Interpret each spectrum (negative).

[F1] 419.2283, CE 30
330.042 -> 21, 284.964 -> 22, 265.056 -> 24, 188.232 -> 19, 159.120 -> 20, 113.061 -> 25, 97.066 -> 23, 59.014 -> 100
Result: The ion is C20H35O9-. This scan alone may not settle the call. (p = 0.92) The spectrum may be mixed. Retention 1109 s.

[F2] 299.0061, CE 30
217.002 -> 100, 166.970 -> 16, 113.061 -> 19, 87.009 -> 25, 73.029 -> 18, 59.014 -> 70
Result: No formula scored well. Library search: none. The spectrum may be mixed. Retention 1109 s.

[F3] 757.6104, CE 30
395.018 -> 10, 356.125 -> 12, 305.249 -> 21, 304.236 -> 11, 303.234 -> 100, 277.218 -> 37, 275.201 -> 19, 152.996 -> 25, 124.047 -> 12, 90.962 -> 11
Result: Ion formula probably C44H83O9-. What was isolated is the M+2 isotope of that ion. Retention 1110 s.

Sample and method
Organism or sample type: Caenorhabditis elegans
MS platform: Thermo Orbitrap ID-X Tribrid
Study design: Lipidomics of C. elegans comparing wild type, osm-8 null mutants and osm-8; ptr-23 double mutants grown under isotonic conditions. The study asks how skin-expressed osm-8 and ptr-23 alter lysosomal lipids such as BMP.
Material: whole worms (day 1 adults)
Medium: NGM plates with OP50, 51 mM NaCl
Genotype: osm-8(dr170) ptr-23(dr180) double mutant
Time: day 1 adult
Method: negative mode lipidomics, C18
Data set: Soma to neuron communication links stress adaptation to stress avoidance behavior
